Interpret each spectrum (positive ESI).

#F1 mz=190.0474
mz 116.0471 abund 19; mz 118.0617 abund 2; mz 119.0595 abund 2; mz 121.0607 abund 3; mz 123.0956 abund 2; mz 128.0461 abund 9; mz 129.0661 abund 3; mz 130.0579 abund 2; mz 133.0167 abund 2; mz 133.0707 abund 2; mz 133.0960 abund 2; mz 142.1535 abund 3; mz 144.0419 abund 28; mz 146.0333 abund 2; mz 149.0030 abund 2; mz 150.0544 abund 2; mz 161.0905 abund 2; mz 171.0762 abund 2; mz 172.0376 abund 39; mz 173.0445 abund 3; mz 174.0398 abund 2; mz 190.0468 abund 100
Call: Ion formula probably C8H9NNaO3+. A better scan would help confirm this. Estimated probability 0.84. Eluted at 3.0 min.
Chance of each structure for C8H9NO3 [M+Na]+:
- Glycin, O=C(O)CNc1ccc(O)cc1 34%
- none of these 66%
Fragment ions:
- 116.0471: C6H7NNa+
- 118.0617: C6H9NNa+
- 128.0461: C7H7NNa+
- 144.0419: C7H7NNaO+
- 150.0544: C8H8NO2+
- 172.0376: C8H7NNaO2+
- 190.0468: C8H9NNaO3+ (precursor)

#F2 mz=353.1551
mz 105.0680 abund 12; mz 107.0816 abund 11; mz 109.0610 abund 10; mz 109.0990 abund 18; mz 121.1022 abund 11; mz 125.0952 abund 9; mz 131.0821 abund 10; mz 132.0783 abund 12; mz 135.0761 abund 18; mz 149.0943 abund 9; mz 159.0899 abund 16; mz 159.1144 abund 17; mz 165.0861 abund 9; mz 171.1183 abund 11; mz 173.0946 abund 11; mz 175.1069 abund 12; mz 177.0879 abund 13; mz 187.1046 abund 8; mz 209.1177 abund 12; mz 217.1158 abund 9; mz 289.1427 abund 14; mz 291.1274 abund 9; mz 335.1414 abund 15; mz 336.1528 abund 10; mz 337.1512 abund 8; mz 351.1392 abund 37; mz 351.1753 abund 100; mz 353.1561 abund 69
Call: Ion formula probably C16H26NaO7+. A better scan would help confirm this. Eluted at 3.3 min.

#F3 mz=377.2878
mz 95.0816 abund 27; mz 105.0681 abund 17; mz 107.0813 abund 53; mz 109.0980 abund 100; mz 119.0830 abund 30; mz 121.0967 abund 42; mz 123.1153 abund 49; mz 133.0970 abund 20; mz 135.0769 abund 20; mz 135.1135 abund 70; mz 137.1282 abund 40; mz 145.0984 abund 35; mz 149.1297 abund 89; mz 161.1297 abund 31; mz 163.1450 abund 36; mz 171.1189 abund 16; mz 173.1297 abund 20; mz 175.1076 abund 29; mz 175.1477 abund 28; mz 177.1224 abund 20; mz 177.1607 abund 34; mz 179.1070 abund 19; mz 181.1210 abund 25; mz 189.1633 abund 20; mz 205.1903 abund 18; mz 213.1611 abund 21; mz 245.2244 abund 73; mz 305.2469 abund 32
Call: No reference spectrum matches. Formula: undetermined. Fragments with one fitting formula: 133.0970 C5H13N2O2+, 107.0813 C3H11N2O2+. Eluted at 3.6 min.

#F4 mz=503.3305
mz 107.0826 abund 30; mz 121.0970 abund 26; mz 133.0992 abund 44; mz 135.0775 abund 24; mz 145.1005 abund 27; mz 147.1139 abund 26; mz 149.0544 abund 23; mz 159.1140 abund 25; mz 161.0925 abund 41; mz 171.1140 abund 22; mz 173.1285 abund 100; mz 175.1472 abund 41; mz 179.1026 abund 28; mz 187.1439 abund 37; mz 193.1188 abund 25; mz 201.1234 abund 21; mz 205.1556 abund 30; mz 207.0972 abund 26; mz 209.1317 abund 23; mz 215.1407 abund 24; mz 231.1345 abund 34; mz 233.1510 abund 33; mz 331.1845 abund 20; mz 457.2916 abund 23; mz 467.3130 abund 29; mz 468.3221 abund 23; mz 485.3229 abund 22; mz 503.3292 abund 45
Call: Ion formula probably C28H48NaO6+. A better scan would help confirm this. Estimated probability 0.74. Eluted at 4.2 min.
Fragment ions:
- 135.0775: C7H12NaO+
- 145.1005: C11H13+
- 175.1472: C13H19+
- 193.1188: C10H18NaO2+
- 205.1556: C12H22NaO+
- 209.1317: C16H17+
- 215.1407: C13H20NaO+
- 231.1345: C13H20NaO2+
- 233.1510: C13H22NaO2+
- 457.2916: C26H42NaO5+
- 485.3229: C28H46NaO5+
- 503.3292: C28H48NaO6+ (precursor)

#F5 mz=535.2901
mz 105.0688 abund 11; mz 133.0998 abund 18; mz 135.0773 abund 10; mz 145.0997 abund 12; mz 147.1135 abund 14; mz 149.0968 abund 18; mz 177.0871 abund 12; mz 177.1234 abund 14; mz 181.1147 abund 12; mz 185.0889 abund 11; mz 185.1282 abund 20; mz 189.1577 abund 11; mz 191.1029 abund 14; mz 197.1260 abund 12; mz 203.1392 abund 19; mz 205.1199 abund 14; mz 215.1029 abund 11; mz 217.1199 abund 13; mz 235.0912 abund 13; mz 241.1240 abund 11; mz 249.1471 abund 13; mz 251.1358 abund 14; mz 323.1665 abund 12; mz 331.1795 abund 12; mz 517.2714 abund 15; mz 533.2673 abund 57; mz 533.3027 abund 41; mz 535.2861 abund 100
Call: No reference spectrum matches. Formula: undetermined. Fragments with one fitting formula: 149.0968 C10H13O+. Eluted at 4.3 min.

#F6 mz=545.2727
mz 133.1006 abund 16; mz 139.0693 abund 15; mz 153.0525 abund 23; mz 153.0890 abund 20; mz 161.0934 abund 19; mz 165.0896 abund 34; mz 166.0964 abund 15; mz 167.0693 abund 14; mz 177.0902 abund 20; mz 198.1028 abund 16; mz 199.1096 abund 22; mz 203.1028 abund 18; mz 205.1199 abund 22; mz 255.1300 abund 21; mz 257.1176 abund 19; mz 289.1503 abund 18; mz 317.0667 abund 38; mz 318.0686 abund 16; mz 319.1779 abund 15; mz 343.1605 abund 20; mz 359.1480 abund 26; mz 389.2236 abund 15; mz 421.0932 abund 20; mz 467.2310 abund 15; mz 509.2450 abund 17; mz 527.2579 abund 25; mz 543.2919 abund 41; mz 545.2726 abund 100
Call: Ion formula probably C30H41O9+. A better scan would help confirm this. Eluted at 4.3 min.

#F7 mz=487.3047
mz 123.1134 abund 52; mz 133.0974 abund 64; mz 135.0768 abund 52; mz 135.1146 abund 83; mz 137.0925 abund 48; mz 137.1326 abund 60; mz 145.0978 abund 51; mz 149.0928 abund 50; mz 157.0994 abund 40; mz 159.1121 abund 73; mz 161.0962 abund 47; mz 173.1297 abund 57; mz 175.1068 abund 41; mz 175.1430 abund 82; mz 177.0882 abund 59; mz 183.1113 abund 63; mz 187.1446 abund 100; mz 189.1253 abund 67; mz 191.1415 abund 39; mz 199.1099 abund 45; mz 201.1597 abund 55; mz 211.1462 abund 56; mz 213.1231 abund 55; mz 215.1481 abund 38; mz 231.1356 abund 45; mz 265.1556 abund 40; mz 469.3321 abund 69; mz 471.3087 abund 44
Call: The ion is C29H43O6+. A better scan would help confirm this. Much of the strong signal is not assigned to this ion. Eluted at 4.4 min.

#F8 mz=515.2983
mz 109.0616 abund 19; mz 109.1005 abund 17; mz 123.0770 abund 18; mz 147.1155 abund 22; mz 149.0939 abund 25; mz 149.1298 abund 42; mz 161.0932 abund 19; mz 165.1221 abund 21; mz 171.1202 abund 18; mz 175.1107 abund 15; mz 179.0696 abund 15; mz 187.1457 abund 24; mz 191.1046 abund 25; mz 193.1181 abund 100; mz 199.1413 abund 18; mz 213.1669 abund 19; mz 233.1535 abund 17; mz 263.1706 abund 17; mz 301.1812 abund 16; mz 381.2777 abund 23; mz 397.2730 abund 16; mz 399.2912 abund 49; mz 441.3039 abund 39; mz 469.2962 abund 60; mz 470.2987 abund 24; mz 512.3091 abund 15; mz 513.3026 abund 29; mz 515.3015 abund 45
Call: The ion is C30H43O7+. A better scan would help confirm this. Much of the strong signal is not assigned to this ion. Eluted at 5.3 min.

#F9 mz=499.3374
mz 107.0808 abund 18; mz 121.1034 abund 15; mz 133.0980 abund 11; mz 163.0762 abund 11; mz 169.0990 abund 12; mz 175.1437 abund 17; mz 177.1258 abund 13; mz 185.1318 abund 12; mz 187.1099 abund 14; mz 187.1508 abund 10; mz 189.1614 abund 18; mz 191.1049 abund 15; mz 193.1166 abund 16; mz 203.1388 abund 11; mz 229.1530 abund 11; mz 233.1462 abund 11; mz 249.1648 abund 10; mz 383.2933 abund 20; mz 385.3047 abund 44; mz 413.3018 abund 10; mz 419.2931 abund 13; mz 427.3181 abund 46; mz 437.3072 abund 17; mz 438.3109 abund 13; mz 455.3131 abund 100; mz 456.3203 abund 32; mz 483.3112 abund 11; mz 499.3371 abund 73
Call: Ion formula probably C29H48NaO5+. This ion alone may not settle the call. Estimated probability 0.64. Eluted at 5.6 min.
Fragment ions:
- 163.0762: C10H11O2+
- 177.1258: C10H18NaO+
- 185.1318: C14H17+
- 187.1099: C11H16NaO+
- 191.1049: C10H16NaO2+
- 249.1648: C19H21+
- 413.3018: C25H42NaO3+
- 456.3203: C27H45NaO4+•
- 499.3371: C29H48NaO5+ (precursor)

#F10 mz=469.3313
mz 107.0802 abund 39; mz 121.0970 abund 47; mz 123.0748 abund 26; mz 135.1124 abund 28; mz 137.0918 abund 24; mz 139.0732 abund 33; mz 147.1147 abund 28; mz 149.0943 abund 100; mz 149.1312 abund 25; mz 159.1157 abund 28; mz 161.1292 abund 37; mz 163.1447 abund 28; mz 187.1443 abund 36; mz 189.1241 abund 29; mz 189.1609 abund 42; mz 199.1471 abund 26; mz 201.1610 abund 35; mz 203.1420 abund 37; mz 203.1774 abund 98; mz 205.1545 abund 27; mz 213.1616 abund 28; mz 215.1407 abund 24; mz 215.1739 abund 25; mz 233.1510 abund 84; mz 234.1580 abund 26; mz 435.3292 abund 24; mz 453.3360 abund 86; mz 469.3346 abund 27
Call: The ion is C30H45O4+. A better scan would help confirm this. Much of the strong signal is not assigned to this ion. Eluted at 5.9 min.

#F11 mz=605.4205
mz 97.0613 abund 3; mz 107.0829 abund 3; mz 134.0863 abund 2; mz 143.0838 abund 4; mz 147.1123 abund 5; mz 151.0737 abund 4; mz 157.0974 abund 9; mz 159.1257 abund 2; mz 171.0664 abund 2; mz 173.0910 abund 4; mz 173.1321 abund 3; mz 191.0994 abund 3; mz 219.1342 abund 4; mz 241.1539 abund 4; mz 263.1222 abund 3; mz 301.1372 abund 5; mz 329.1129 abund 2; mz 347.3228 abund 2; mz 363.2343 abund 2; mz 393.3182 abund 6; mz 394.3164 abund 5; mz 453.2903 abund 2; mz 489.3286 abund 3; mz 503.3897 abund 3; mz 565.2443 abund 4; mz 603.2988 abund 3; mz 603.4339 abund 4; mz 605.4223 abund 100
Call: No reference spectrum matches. Formula: undetermined. Fragments with one fitting formula: 173.1321 C13H17+, 147.1123 C6H15N2O2+. Eluted at 6.4 min.

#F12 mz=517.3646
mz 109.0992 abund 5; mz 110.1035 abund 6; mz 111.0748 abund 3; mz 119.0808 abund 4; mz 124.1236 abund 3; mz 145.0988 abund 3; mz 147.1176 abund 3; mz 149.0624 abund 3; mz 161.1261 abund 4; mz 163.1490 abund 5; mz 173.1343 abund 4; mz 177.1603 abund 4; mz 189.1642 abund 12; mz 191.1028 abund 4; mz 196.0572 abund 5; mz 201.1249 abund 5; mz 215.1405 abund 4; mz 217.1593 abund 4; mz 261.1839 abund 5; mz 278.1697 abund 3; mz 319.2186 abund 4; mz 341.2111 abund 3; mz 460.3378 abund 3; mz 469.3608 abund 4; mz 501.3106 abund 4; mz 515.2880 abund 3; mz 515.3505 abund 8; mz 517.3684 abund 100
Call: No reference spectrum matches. Formula: undetermined. Losses from the precursor: CH4S to 469.3608. Fragments with one fitting formula: 119.0808 C4H11N2O2+. Eluted at 6.5 min.

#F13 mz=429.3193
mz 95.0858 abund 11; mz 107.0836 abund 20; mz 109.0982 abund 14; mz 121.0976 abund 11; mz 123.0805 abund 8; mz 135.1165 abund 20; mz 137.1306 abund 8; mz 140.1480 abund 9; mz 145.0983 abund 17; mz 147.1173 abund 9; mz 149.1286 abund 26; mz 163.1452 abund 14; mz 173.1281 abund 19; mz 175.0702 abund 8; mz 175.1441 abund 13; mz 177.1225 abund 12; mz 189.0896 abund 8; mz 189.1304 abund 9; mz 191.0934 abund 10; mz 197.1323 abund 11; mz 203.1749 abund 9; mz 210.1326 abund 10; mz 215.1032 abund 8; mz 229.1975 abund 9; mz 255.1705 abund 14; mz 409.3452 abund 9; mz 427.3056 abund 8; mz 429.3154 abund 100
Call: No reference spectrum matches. Formula: undetermined. Fragments with one fitting formula: 149.1286 C6H17N2O2+, 147.1173 C11H15+, 135.1165 C10H15+, 123.0805 C8H11O+, 95.0858 C7H11+. Eluted at 6.5 min.

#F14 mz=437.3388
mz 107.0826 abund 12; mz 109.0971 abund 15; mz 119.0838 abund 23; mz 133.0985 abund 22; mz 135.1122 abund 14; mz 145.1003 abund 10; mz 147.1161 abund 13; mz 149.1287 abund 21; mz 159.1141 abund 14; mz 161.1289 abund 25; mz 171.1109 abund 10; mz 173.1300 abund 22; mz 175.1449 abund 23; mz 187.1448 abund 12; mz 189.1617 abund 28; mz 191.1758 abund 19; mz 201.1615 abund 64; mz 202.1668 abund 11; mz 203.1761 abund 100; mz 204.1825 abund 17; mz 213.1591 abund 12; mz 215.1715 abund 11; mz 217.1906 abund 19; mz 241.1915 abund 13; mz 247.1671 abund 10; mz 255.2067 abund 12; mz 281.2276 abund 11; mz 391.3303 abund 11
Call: The ion is C30H45O2+. Much of the strong signal is not assigned to this ion. Eluted at 6.9 min.

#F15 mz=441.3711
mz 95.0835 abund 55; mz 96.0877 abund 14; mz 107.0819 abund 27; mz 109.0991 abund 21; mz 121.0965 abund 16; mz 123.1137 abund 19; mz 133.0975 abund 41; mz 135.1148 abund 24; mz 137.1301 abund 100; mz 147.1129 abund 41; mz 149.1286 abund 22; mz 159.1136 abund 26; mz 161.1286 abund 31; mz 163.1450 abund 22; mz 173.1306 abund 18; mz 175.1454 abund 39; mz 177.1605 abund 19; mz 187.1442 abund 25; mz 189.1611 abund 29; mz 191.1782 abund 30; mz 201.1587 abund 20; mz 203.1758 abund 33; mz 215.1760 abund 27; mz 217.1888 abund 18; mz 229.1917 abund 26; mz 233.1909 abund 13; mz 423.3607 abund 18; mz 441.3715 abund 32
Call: The ion is C30H49O2+. A better scan would help confirm this. Much of the strong signal is not assigned to this ion. Eluted at 7.5 min.

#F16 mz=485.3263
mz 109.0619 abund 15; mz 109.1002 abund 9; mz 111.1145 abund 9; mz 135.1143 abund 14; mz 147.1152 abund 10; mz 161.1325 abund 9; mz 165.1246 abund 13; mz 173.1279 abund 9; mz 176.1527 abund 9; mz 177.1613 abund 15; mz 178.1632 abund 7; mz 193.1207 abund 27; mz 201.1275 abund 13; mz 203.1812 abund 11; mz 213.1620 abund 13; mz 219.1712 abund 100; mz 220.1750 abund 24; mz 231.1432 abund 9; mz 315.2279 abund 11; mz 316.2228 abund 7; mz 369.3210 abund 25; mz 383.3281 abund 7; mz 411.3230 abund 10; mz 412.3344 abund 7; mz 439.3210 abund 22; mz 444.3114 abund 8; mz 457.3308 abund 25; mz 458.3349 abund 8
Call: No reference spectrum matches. Formula: undetermined. Losses from the precursor: CO to 457.3308, CH2O2 to 439.3210. Fragments with one fitting formula: 161.1325 C12H17+. Eluted at 7.7 min.

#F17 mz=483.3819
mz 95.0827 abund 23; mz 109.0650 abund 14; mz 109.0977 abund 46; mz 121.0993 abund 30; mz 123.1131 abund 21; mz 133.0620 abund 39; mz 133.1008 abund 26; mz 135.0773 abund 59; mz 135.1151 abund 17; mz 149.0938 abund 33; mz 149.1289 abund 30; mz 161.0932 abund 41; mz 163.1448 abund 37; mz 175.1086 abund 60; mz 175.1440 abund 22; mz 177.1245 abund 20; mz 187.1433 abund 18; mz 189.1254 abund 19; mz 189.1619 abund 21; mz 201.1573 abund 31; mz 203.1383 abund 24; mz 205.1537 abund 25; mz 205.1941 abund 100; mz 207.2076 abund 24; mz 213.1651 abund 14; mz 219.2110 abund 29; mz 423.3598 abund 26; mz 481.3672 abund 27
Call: Ion formula probably C32H51O3+. The call may need more than this one scan. Much of the strong signal is not assigned to this ion. Eluted at 8.1 min.

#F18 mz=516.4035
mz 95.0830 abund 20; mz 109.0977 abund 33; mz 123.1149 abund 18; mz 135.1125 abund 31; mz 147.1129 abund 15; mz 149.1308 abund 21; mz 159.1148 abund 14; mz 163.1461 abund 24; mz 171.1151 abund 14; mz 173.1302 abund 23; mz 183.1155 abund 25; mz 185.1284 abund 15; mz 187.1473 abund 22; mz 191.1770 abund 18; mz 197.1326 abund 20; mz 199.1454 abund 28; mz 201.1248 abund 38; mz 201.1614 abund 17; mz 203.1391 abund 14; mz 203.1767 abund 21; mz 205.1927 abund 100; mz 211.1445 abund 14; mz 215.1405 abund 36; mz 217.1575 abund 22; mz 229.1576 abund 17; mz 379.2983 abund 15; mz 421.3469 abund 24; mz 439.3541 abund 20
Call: Ion formula probably C32H54NO4+. A better scan would help confirm this. Much of the strong signal is not assigned to this ion. Eluted at 8.7 min.

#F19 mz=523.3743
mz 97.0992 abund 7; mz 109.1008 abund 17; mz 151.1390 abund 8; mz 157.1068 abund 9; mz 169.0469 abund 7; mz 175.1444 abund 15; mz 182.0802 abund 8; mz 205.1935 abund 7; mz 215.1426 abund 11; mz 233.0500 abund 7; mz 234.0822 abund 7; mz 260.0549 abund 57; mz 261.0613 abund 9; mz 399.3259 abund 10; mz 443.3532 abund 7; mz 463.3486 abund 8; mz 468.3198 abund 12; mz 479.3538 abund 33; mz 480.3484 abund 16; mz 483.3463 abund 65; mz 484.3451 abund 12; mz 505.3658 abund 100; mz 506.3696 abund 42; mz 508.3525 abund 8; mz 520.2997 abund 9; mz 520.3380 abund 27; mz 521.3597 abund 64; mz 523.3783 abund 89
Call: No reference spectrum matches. Formula: undetermined. Losses from the precursor: H2O to 505.3658. Fragments with one fitting formula: 109.1008 C8H13+. Eluted at 8.7 min.

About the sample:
Organism: Atta texana
Instrument: maXis
Sample metadata: method: C18 reversed phase LC, maXis Q-TOF, ESI positive; material: fungus garden; extract: dichloromethane-methanol (2:1); setting: fungus garden layer D
Project: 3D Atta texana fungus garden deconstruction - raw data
Tags: Atta texana, Fungus-growing Atta texana
